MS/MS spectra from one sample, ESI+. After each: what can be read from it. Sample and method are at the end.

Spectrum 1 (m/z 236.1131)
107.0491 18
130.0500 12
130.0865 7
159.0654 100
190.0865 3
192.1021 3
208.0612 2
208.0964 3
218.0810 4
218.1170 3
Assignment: [M+NH4]+ of C9H14O6, probably triacetin, CC(=O)OCC(COC(C)=O)OC(C)=O. RT = 0.6 min.
Peaks: 107.0491 = C7H7O+; 159.0654 = C7H11O4+ (C2H7NO2 lost)
Ranked candidates for C9H14O6 [M+NH4]+: triacetin, CC(=O)OCC(COC(C)=O)OC(C)=O: 0.88; 1,1-diacetyloxypropan-2-yl acetate, CC(=O)OC(C)C(OC(C)=O)OC(C)=O: 0.04; other: 0.08

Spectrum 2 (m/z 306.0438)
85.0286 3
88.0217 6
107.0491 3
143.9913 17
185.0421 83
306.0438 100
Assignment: [M+Na]+ of C9H17NO5S2, probably CN(C)C(=S)SC1OC(CO)C(O)C(O)C1O. RT = 0.7 min.
Peaks: 88.0217 = C3H6NS+; 143.9913 = C3H7NNaS2+; 306.0438 = C9H17NNaO5S2+ precursor
Ranked candidates for C9H17NO5S2 [M+Na]+: CN(C)C(=S)SC1OC(CO)C(O)C(O)C1O: 0.72; other: 0.28

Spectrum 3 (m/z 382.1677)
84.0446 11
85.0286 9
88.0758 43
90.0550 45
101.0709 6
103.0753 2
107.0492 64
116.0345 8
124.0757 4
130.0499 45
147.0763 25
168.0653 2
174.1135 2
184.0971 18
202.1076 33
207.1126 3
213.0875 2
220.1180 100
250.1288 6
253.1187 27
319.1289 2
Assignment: Low-mass fragments fit 147.0763 C5H11N2O3+, 130.0499 C5H8NO3+, 116.0345 C4H6NO3+, 107.0492 C7H7O+, 101.0709 C4H9N2O+, 90.0550 C3H8NO2+, 88.0758 C4H10NO+, 85.0286 C4H5O2+, 84.0446 C4H6NO+. RT = 0.7 min

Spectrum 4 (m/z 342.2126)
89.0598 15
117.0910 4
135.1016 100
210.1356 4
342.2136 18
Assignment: Best ion formula, uncertain: C14H32NO8+. This ion alone may not settle the call. RT = 0.7 min.
Peaks: 89.0598 = C4H9O2+; 117.0910 = C6H13O2+; 135.1016 = C6H15O3+; 342.2136 = C14H32NO8+ precursor

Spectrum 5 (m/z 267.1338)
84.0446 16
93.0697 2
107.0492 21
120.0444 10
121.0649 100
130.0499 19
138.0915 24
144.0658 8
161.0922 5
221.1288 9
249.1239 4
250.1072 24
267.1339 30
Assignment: [M+H]+ of C13H18N2O4, probably gamma-glutamyltyramine, NC(CCC(=O)NCCc1ccc(O)cc1)C(=O)O. Class: Carboxylic acids and derivatives. RT = 0.7 min.
Peaks: 84.0446 = C4H6NO+; 107.0492 = C7H7O+ hydroxybenzyl; 120.0444 = C7H6NO+; 121.0649 = C8H9O+ from *CCc1ccc(O)cc1; 130.0499 = C5H8NO3+ from *C(=O)CCC(N)C(=O)O; 138.0915 = C8H12NO+ from *NCCc1ccc(O)cc1; 144.0658 = C6H10NO3+; 161.0922 = C6H13N2O3+ from *CNC(=O)CCC(N)C(=O)O; 221.1288 = C12H17N2O2+ (CH2O2 lost); 250.1072 = C13H16NO4+ (NH3 lost); 267.1339 = C13H19N2O4+ precursor
Ranked candidates for C13H18N2O4 [M+H]+: gamma-glutamyltyramine, NC(CCC(=O)NCCc1ccc(O)cc1)C(=O)O: 0.70; NC(=O)CCC(NCCc1ccc(O)cc1)C(=O)O: 0.03; other: 0.27

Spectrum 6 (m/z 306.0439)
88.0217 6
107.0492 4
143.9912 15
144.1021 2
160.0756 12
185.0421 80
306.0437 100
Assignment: [M+Na]+ of C9H17NO5S2, probably CN(C)C(=S)SC1OC(CO)C(O)C(O)C1O. RT = 0.7 min.
Peaks: 88.0217 = C3H6NS+; 107.0492 = C7H7O+; 143.9912 = C3H7NNaS2+; 306.0437 = C9H17NNaO5S2+ precursor
Ranked candidates for C9H17NO5S2 [M+Na]+: CN(C)C(=S)SC1OC(CO)C(O)C(O)C1O: 0.75; other: 0.25

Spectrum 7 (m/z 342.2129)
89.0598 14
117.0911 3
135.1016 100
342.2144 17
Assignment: Best ion formula, uncertain: C14H32NO8+. This ion alone may not settle the call. RT = 0.8 min.
Peaks: 89.0598 = C4H9O2+; 135.1016 = C6H15O3+; 342.2144 = C14H32NO8+ precursor

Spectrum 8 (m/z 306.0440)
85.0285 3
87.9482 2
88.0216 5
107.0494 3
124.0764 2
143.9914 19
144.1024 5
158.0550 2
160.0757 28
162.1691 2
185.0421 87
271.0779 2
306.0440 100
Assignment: [M+Na]+ of C9H17NO5S2, probably CN(C)C(=S)SC1OC(CO)C(O)C(O)C1O. RT = 0.8 min.
Peaks: 88.0216 = C3H6NS+; 143.9914 = C3H7NNaS2+; 144.1024 = C7H14NO2+; 306.0440 = C9H17NNaO5S2+ precursor
Ranked candidates for C9H17NO5S2 [M+Na]+: CN(C)C(=S)SC1OC(CO)C(O)C(O)C1O: 0.74; other: 0.26

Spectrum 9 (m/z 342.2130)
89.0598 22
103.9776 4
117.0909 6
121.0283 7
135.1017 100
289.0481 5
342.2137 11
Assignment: Ranked ion formulas (unconfirmed): C14H32NO8+, score 0.73. The first would be C14H28O8 as [M+NH4]+. Assuming C14H32NO8+: fragments: 135.1017 C6H15O3+, 121.0283 C7H5O2+, 117.0909 C6H13O2+, 89.0598 C4H9O2+. RT = 0.9 min

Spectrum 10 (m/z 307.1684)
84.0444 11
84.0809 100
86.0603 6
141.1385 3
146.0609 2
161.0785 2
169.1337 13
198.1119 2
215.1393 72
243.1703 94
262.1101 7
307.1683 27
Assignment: Ranked ion formulas (unconfirmed): C13H27N2O4S+, score 0.62. The first would be C13H26N2O4S as [M+H]+. Assuming C13H27N2O4S+: main product ions: 262.1101 C11H20NO4S+, 243.1703 C12H23N2O3+, 215.1393 C10H19N2O3+, 169.1337 C9H17N2O+, 86.0603 C4H8NO+, 84.0809 C5H10N+, 84.0444 C4H6NO+. RT = 1.0 min

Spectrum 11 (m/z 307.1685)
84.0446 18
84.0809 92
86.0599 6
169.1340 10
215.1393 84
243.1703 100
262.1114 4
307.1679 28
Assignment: Ranked ion formulas (unconfirmed): C13H27N2O4S+, score 0.66. The first would be C13H26N2O4S as [M+H]+. Assuming C13H27N2O4S+: assigned ions: 243.1703 C12H23N2O3+, 215.1393 C10H19N2O3+, 169.1340 C9H17N2O+, 86.0599 C4H8NO+, 84.0809 C5H10N+, 84.0446 C4H6NO+. RT = 1.2 min

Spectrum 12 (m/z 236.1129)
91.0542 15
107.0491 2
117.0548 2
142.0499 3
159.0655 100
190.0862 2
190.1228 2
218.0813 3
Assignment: [M+NH4]+ of C9H14O6, probably triacetin, CC(=O)OCC(COC(C)=O)OC(C)=O. RT = 1.5 min.
Peaks: 91.0542 = C7H7+; 159.0655 = C7H11O4+ (C2H7NO2 lost)
Ranked candidates for C9H14O6 [M+NH4]+: triacetin, CC(=O)OCC(COC(C)=O)OC(C)=O: 0.87; 1,1-diacetyloxypropan-2-yl acetate, CC(=O)OC(C)C(OC(C)=O)OC(C)=O: 0.04; other: 0.09

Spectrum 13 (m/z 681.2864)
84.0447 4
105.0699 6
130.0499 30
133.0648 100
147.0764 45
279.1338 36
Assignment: Low-mass fragments fit 147.0764 C5H11N2O3+, 130.0499 C5H8NO3+, 105.0699 C8H9+. Ranked ion formulas (unconfirmed): C32H45N2O14+, score 0.18. RT = 1.5 min

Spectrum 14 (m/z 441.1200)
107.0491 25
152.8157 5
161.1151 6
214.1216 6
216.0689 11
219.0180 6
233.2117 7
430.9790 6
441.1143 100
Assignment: Low-mass fragments fit 107.0491 C7H7O+. Ranked ion formulas (unconfirmed): C24H17N4O5+, score 0.21. RT = 1.5 min

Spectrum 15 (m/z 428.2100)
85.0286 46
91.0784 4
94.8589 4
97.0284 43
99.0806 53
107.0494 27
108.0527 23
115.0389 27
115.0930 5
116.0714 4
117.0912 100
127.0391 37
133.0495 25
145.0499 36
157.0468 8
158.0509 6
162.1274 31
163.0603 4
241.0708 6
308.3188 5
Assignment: Low-mass fragments fit 162.1274 C11H16N+, 127.0391 C6H7O3+, 117.0912 C6H13O2+, 115.0389 C5H7O3+, 107.0494 C7H7O+, 99.0806 C6H11O+, 97.0284 C5H5O2+, 85.0286 C4H5O2+. RT = 1.5 min

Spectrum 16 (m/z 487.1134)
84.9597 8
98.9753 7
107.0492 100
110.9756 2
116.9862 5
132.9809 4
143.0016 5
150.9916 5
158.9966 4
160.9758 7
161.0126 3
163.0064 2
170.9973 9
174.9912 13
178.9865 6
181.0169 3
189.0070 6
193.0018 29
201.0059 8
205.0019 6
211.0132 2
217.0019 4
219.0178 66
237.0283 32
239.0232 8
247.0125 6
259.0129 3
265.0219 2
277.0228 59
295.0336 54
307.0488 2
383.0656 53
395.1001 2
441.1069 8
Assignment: Low-mass fragments fit 107.0492 C7H7O+. Ranked ion formulas (unconfirmed): C18H23N4O10S+, score 0.38. RT = 1.5 min

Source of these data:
Organism or sample type: Cucumis melo
Instrument: q-exactive
Treatment: untreated seeds (control)
Material: root
Time: 45 days plant
Title: Bacterized plants 2 - control and 3610
